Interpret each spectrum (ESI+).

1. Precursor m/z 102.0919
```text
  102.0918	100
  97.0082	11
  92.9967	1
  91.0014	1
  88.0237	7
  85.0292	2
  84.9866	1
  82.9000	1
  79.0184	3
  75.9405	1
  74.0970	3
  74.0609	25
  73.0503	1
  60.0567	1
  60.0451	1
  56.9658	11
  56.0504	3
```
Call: The ion is C5H12NO+. tR 1200 s.

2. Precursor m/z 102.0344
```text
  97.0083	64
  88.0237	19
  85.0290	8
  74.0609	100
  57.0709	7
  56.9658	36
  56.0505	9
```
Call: Formula: undetermined. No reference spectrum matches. tR 1206 s.

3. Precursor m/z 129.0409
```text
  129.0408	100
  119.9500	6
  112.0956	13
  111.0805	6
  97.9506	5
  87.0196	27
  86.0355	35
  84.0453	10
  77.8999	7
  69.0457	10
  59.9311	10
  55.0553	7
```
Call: [M+H]+ of C3H4N4O2; best candidate, uncertain: Terbuthylazine-TP MT24 (LM1), Nc1nc(O)nc(O)n1. tR 1212 s.

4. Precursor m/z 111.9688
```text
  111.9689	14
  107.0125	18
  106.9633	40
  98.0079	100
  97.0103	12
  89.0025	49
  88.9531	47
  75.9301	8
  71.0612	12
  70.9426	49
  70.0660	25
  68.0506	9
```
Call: Reads as inorganic or metal-containing ion. A better scan would help confirm this. Confidence 0.75. tR 1218 s.

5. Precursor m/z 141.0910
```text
  141.0888	34
  136.8315	8
  136.8206	7
  135.9568	10
  130.9772	7
  123.0814	10 C8H11O+
  118.9675	57
  117.9597	19
  116.9723	21
  113.0963	23 C7H13O+
  112.9667	15
  95.0861	100 C7H11+
  87.0383	8
  85.0290	7 C4H5O2+
  81.0706	17 C6H9+
  71.0499	11 C4H7O+
  59.9311	20
  57.0708	8 C4H9+
  55.9462	6
```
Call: Ion C8H13O2+, likely [M+H]+ of C8H12O2; structure open. A better scan would help confirm this. Confidence 0.71. tR 1229 s.

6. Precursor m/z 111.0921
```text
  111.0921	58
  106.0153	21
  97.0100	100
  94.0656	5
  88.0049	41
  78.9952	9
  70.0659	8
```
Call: By mass alone: 94.0656 C6H8N+, 70.0659 C4H8N+. Formula: undetermined. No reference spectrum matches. tR 1234 s.

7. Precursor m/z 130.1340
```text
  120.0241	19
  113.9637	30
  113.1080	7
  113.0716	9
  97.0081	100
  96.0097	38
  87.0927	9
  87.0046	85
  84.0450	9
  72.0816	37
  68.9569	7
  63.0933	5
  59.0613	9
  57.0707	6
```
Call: Tentative composition C6H16N3+. This spectrum alone may not be enough to confirm it. Some main peaks are unassigned, so the spectrum may be mixed. tR 1249 s.

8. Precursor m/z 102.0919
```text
  102.0918	100 precursor
  97.0080	10
  88.0238	7
  85.0291	2
  79.0184	2
  75.9400	2
  74.9760	2
  74.0971	2 C4H12N+
  74.0608	28 C3H8NO+
  57.0709	2 C4H9+
  56.9658	11
  56.0504	5 C3H6N+
```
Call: Tentative composition C5H12NO+. Confidence 0.80. tR 1251 s.

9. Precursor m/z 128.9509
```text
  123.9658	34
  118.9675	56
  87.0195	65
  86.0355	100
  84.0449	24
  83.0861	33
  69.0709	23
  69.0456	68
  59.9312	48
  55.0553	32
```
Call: Formula: undetermined. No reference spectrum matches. tR 1251 s.

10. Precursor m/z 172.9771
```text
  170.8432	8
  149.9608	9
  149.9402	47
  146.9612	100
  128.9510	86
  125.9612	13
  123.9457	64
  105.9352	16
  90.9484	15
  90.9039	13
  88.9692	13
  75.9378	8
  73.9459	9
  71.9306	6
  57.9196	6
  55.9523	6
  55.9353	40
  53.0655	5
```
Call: Reads as inorganic or metal-containing ion. Confidence 0.80. tR 1256 s.

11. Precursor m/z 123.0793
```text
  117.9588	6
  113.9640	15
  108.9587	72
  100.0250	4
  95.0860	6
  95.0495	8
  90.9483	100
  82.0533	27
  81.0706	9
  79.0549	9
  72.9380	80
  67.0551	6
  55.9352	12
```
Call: Tentative composition C8H11O+. Some main peaks are unassigned, so the spectrum may be mixed. tR 1258 s.

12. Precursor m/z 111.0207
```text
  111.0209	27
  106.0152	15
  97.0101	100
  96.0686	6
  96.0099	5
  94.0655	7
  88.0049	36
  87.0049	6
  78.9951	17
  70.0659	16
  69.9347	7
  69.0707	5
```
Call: Precursor loses CH4O to 78.9951. Formula: undetermined. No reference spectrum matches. tR 1281 s.

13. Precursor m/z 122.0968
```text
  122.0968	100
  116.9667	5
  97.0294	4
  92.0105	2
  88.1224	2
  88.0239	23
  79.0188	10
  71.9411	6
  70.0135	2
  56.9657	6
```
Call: Reads as inorganic or metal-containing ion. A better scan would help confirm this. Confidence 0.78. tR 1329 s.

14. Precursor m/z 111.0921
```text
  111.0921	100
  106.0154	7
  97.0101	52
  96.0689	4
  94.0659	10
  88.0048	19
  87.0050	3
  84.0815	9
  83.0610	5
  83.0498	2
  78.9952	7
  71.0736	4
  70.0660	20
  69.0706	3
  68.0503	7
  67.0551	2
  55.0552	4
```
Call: The ion is C6H11N2+. tR 1332 s.

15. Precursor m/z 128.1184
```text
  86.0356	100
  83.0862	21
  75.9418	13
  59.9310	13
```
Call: Tentative composition C6H14N3+. tR 1356 s.

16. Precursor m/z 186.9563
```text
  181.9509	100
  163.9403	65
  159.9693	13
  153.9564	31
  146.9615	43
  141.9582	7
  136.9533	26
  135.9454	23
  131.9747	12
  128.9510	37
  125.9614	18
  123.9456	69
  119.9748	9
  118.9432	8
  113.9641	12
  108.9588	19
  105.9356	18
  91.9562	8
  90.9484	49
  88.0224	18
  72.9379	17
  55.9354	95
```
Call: Reads as inorganic or metal-containing ion. Confidence 0.80. tR 1364 s.

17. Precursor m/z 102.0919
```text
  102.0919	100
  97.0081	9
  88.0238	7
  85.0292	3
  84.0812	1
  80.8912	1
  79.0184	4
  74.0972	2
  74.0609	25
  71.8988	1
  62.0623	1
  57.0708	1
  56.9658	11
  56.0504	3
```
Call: Tentative composition C5H12NO+. tR 1375 s.

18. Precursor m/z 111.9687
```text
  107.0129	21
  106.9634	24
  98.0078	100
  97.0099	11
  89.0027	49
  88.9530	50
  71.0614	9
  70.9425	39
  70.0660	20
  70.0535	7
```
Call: Reads as inorganic or metal-containing ion. A better scan would help confirm this. Confidence 0.71. tR 1375 s.

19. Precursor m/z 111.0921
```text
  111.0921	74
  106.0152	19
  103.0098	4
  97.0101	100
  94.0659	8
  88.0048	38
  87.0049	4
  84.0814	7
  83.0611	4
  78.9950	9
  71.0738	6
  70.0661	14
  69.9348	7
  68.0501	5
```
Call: Tentative composition C6H11N2+. Possibly formed in the source. Some main peaks are unassigned, so the spectrum may be mixed. tR 1378 s.

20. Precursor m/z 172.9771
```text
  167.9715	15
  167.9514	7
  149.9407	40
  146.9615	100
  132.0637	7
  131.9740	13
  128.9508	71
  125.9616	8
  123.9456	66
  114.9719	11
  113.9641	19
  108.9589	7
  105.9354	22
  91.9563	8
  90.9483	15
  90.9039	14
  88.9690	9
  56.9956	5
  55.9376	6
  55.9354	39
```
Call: Reads as inorganic or metal-containing ion. Confidence 0.80. tR 1414 s.

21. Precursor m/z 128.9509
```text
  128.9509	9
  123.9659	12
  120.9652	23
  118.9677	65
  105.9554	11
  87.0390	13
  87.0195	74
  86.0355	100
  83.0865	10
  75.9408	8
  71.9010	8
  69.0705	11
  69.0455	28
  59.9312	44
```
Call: Formula: undetermined. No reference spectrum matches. tR 1414 s.

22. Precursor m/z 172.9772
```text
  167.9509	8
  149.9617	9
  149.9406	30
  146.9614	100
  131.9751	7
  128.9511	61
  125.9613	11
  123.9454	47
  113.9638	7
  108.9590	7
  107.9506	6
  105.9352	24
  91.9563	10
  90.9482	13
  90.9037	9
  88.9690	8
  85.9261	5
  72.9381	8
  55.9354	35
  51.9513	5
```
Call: Reads as inorganic or metal-containing ion. Confidence 0.80. tR 1493 s.

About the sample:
Mass spectrometer: Q Exactive
Sample metadata: run type: pooled QC; method: iterative inclusion list acquisition
Title: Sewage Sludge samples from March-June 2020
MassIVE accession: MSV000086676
